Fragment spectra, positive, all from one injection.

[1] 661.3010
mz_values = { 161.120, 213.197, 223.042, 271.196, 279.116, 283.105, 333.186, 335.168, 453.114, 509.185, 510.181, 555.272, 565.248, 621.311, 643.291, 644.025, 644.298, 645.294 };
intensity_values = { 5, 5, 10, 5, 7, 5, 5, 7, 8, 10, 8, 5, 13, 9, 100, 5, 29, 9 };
label = ["", "C12H25N2O+", "", "", "C22H15+", "", "C23H25O2+", "", "", "C29H25N4O5+", "", "", "", "", "C39H39N4O5+", "", "C39H40N4O5+•", ""]
Interpretation: Tentative composition C39H41N4O6+. Observed at 438 s.

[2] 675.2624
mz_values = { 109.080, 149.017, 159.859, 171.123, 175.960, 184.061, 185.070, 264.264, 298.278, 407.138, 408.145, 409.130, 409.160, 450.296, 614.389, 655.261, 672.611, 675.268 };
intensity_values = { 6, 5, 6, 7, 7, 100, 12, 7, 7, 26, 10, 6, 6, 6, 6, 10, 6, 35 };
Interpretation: Tentative composition C32H44NaO14+. This scan alone may not settle the call. Some main peaks are unassigned, so the spectrum may be mixed. Observed at 420 s.

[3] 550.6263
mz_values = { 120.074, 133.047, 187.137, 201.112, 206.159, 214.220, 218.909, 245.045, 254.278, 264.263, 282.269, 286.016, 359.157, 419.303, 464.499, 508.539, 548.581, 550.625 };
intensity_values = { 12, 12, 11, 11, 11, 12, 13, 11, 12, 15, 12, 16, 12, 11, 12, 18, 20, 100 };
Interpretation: Tentative composition C38H80N+. Some main peaks are unassigned, so the spectrum may be mixed. Observed at 420 s.

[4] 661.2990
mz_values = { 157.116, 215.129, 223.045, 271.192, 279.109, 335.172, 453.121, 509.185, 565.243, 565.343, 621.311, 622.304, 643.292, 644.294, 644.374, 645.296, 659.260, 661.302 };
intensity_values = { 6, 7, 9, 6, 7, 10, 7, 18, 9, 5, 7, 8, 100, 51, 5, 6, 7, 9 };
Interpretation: Neutral losses: H2O to 643.292. Candidate ion formulas, none certain: C37H42N4NaO6+ (score 0.15, explains 70%). Observed at 437 s.

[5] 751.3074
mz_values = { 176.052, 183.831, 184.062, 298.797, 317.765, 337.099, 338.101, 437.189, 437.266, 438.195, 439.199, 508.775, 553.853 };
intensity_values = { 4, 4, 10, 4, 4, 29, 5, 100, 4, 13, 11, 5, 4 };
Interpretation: Candidate ion formulas, none certain: C40H51N2O8S2+ (score 0.21, explains 81%). Observed at 328 s.

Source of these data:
Sample origin: Homo sapiens
Mass spectrometer: maXis
This injection: method: C18 reversed-phase, positive ESI, maXis qTOF; material: mouth rinse
Data set: Cross Sectional CF Sputum Samples
Tags: cystic fibrosis, sputum
